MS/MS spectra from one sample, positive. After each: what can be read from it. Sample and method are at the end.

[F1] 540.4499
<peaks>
81.0712 (rel. int. 40)
83.0870 (rel. int. 42)
85.1026 (rel. int. 139)
89.0602 (rel. int. 1000)
90.0645 (rel. int. 55)
95.0870 (rel. int. 46)
97.1027 (rel. int. 44)
117.0925 (rel. int. 40)
133.0860 (rel. int. 590)
134.0909 (rel. int. 40)
177.1148 (rel. int. 172)
245.1785 (rel. int. 46)
327.2010 (rel. int. 224) C14H31O8+
523.4328 (rel. int. 94)
</peaks>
Tentatively CCCCCCCCCCCCCCOCCOCCOCCOCCOCCOCCOCCO or a related isomer (C28H58O8, [M+NH4]+). It comes off at 346 s.
Candidates for C28H58O8 [M+NH4]+, with the chance of each: CCCCCCCCCCCCCCOCCOCCOCCOCCOCCOCCOCCO: 0.51; something else: 0.49

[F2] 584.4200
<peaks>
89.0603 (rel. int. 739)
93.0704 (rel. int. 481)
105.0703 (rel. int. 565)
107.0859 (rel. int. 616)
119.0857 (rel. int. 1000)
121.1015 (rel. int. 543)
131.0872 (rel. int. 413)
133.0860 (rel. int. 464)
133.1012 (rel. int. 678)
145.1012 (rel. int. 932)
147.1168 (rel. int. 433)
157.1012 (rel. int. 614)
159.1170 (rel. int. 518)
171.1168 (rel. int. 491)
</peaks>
Small ions: 171.1168 C13H15+, 159.1170 C12H15+, 157.1012 C12H13+, 147.1168 C11H15+, 145.1012 C11H13+, 133.1012 C10H13+, 121.1015 C9H13+, 119.0857 C9H11+, 107.0859 C8H11+, 105.0703 C8H9+, 93.0704 C7H9+, 89.0603 C4H9O2+. Often a marker: 89.0603 (polyethylene glycol unit); isomers are possible. No formula scored well. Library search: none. It comes off at 347 s.

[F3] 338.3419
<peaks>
81.0704 (rel. int. 616) C6H9+
83.0861 (rel. int. 776) C6H11+
95.0860 (rel. int. 673) C7H11+
97.1016 (rel. int. 712) C7H13+
109.1015 (rel. int. 487) C8H13+
111.1172 (rel. int. 370) C8H15+
121.1015 (rel. int. 433) C9H13+
123.1169 (rel. int. 274) C9H15+
135.1187 (rel. int. 428)
149.1325 (rel. int. 430) C11H17+
303.3039 (rel. int. 360)
321.2833 (rel. int. 393)
321.3204 (rel. int. 475)
338.3413 (rel. int. 1000) C22H44NO+ (precursor)
</peaks>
Likely formula C22H43NO ([M+H]+, ion C22H44NO+). It comes off at 342 s.

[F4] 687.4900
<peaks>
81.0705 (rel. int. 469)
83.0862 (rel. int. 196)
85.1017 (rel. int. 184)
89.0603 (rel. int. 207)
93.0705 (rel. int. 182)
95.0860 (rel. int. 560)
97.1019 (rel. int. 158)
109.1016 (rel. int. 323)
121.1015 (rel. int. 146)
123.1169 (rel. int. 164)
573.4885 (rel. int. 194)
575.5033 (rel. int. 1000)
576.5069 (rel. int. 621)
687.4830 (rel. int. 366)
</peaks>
Small ions: 123.1169 C9H15+, 121.1015 C9H13+, 109.1016 C8H13+, 97.1019 C7H13+, 95.0860 C7H11+, 93.0705 C7H9+, 89.0603 C4H9O2+, 85.1017 C6H13+, 83.0862 C6H11+, 81.0705 C6H9+. Often a marker: 89.0603 (polyethylene glycol unit); isomers are possible. No formula scored well. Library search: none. It comes off at 350 s.

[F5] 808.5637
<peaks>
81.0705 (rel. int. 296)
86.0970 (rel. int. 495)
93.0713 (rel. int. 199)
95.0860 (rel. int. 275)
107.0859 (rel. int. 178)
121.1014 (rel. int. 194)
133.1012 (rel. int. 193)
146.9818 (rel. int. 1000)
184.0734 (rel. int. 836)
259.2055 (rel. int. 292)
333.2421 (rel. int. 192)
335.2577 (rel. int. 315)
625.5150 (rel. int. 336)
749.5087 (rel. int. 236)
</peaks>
Small ions: 133.1012 C10H13+, 121.1014 C9H13+, 107.0859 C8H11+, 95.0860 C7H11+, 86.0970 C5H12N+, 81.0705 C6H9+. No formula scored well. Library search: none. It comes off at 349 s.

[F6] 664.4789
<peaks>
81.0705 (rel. int. 321) C6H9+
95.0859 (rel. int. 344) C7H11+
137.0596 (rel. int. 872) C8H9O2+
277.1797 (rel. int. 1000) C17H25O3+
295.1901 (rel. int. 317) C17H27O4+
335.2579 (rel. int. 841) C21H35O3+
383.1402 (rel. int. 266)
439.2029 (rel. int. 369)
440.2057 (rel. int. 302)
495.2659 (rel. int. 546)
496.2697 (rel. int. 417)
552.3328 (rel. int. 284)
611.4302 (rel. int. 792) C38H59O6+ (2 H2O + NH3 lost)
612.4343 (rel. int. 394)
</peaks>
Likely formula C38H62O8 ([M+NH4]+, ion C38H66NO8+). It comes off at 351 s.

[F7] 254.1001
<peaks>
81.0712 (rel. int. 35)
83.0866 (rel. int. 21)
86.0613 (rel. int. 39)
87.0446 (rel. int. 511) C4H7O2+
95.0870 (rel. int. 53)
101.0611 (rel. int. 41)
109.1023 (rel. int. 20)
172.0967 (rel. int. 1000) C8H14NO3+ (C2H3NaO2 lost)
173.1007 (rel. int. 128)
186.1149 (rel. int. 58)
194.0811 (rel. int. 47) C10H12NO3+ (H5NaO2 lost)
254.1040 (rel. int. 140)
</peaks>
[M+Na]+ of C10H17NO5; best candidate, uncertain: 2-[acetyl(2-acetyloxyethyl)amino]ethyl acetate, CC(=O)OCCN(CCOC(C)=O)C(C)=O. It comes off at 350 s.
Candidates for C10H17NO5 [M+Na]+, with the chance of each: 2-[acetyl(2-acetyloxyethyl)amino]ethyl acetate, CC(=O)OCCN(CCOC(C)=O)C(C)=O: 0.64; something else: 0.36

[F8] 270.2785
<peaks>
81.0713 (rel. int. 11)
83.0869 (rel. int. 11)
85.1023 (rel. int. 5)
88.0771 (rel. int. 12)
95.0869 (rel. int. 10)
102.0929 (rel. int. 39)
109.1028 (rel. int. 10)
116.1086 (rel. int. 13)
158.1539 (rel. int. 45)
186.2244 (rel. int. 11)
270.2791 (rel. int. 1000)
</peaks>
Composition C17H36NO+; not identified further. A better scan would help confirm this. It comes off at 345 s.

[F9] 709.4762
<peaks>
81.0705 (rel. int. 221) C6H9+
83.0863 (rel. int. 60) C6H11+
93.0704 (rel. int. 67) C7H9+
95.0860 (rel. int. 214) C7H11+
109.1016 (rel. int. 106) C8H13+
121.1014 (rel. int. 58) C9H13+
134.9818 (rel. int. 1000) CH5NaO4P+
236.1494 (rel. int. 85)
575.5026 (rel. int. 155)
576.5075 (rel. int. 74)
597.4850 (rel. int. 648)
598.4885 (rel. int. 346)
599.4998 (rel. int. 159)
709.4777 (rel. int. 276) C38H71NaO8P+ (precursor)
</peaks>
Tentatively CCCCCC=CCC=CCCCCCCCCCC(=O)OC(COC(=O)CCCCCCCCCCCCC)COP(=O)(O)OC or a related isomer (C38H71O8P, [M+Na]+). It comes off at 349 s.
Candidates for C38H71O8P [M+Na]+, with the chance of each: CCCCCC=CCC=CCCCCCCCC(=O)OC(COC(=O)CCCCCCCCCCCCCCC)COP(=O)(O)OC: 0.21; CCCC=CCC=CCCCCCCCC(=O)OC(COC(=O)CCCCCCCCCCCCCCCCC)COP(=O)(O)OC: 0.04; CCCCCC=CCC=CCCCCCCCCCC(=O)OC(COC(=O)CCCCCCCCCCCCC)COP(=O)(O)OC: 0.03; CCCCCCC=CCC=CCCCCCCCC(=O)OC(COC(=O)CCCCCCCCCCCCCC)COP(=O)(O)OC: 0.03; something else: 0.69

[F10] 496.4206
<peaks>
81.0713 (rel. int. 79)
83.0869 (rel. int. 74)
85.1018 (rel. int. 168) C6H13+
89.0602 (rel. int. 1000)
95.0871 (rel. int. 82)
97.1027 (rel. int. 99)
107.0871 (rel. int. 67)
109.1028 (rel. int. 86)
133.0860 (rel. int. 600)
177.1148 (rel. int. 214)
283.1746 (rel. int. 201) C12H27O7+
443.3510 (rel. int. 156)
444.3636 (rel. int. 71)
479.3927 (rel. int. 145)
</peaks>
Best ion formula, uncertain: C26H58NO7+. A better scan would help confirm this. It comes off at 347 s.

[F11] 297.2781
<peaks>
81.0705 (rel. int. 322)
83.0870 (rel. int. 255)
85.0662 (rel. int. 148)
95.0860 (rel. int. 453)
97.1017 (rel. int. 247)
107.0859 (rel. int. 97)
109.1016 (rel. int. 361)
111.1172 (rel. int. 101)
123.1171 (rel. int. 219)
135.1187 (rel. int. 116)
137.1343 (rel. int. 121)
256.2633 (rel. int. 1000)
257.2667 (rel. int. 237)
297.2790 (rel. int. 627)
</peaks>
Likely formula C19H36O2 ([M+H]+, ion C19H37O2+). It comes off at 341 s.

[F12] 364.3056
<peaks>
81.0712 (rel. int. 65)
83.0870 (rel. int. 71)
85.1026 (rel. int. 228)
89.0602 (rel. int. 1000)
95.0860 (rel. int. 99) C7H11+
97.1028 (rel. int. 68)
107.0718 (rel. int. 65)
109.1029 (rel. int. 61)
133.0859 (rel. int. 311)
151.0965 (rel. int. 932) C6H15O4+
152.1020 (rel. int. 67)
179.0915 (rel. int. 88) C7H15O5+
319.2852 (rel. int. 216) C18H39O4+ (CH3NO lost)
347.2964 (rel. int. 68)
</peaks>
Tentatively 2-[2-(2-dodecoxyethoxy)ethoxy]ethyl formate, CCCCCCCCCCCCOCCOCCOCCOC=O or a related isomer (C19H38O5, [M+NH4]+). It comes off at 345 s.
Candidates for C19H38O5 [M+NH4]+, with the chance of each: 2-[2-(2-dodecoxyethoxy)ethoxy]ethyl formate, CCCCCCCCCCCCOCCOCCOCCOC=O: 0.60; something else: 0.40

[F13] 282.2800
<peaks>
81.0705 (rel. int. 553) C6H9+
83.0861 (rel. int. 976) C6H11+
95.0860 (rel. int. 684) C7H11+
97.0663 (rel. int. 315)
97.1027 (rel. int. 1000)
109.1015 (rel. int. 564) C8H13+
111.1171 (rel. int. 427) C8H15+
121.1013 (rel. int. 437) C9H13+
123.1170 (rel. int. 320) C9H15+
135.1169 (rel. int. 442) C10H15+
149.1326 (rel. int. 367) C11H17+
247.2416 (rel. int. 629) C18H31+ (H2O + NH3 lost)
265.2528 (rel. int. 469) C18H33O+ (NH3 lost)
282.2842 (rel. int. 955)
</peaks>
Composition C18H36NO+; not identified further. It comes off at 345 s.

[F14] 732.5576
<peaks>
81.0705 (rel. int. 331) C6H9+
83.0861 (rel. int. 126) C6H11+
93.0704 (rel. int. 96) C7H9+
95.0860 (rel. int. 319) C7H11+
109.1014 (rel. int. 168) C8H13+
134.9818 (rel. int. 426)
169.0259 (rel. int. 204) C4H10O5P+
184.0733 (rel. int. 416) C5H15NO4P+
575.5030 (rel. int. 1000) C37H67O4+
576.5063 (rel. int. 505)
577.5123 (rel. int. 125)
603.5325 (rel. int. 125)
621.4848 (rel. int. 355) C34H70O7P+
622.4892 (rel. int. 125)
</peaks>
Likely formula C40H78NO8P ([M+H]+, ion C40H79NO8P+). It comes off at 350 s.
Candidates for C40H75O8P [M+NH4]+, with the chance of each: CCCCCC=CCC=CCCCCCCCC(=O)OC(COC(=O)CCCCCCCCCCCCCCC)COP(=O)(O)OCCC: 0.10; CCCCCC=CCC=CCCCCCCCCCC(=O)OC(COC(=O)CCCCCCCCCCCCCCC)COP(=O)(O)OC: 0.04; CCCCCCCCC=CCCCCCCCC(=O)OCC(COP(=O)(O)OC)OC(=O)CCCCCCCC=CCCCCCCCC: 0.04; something else: 0.82

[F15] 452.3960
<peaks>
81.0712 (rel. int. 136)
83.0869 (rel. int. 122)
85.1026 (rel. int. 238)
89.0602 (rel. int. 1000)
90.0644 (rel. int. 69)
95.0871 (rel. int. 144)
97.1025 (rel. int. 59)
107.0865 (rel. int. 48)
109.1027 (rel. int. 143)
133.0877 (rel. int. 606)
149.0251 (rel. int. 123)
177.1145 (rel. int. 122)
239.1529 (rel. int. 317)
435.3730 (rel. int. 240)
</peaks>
Composition C24H54NO6+; not identified further. A better scan would help confirm this. It comes off at 348 s.

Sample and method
Organism or sample type: Zea mays
Acquired on: Q-Exactive
Study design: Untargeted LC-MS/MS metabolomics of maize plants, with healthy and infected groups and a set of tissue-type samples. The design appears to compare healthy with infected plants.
Method: Q-Exactive LC-MS/MS
Health: healthy
Title: 3D-Maize I
Repository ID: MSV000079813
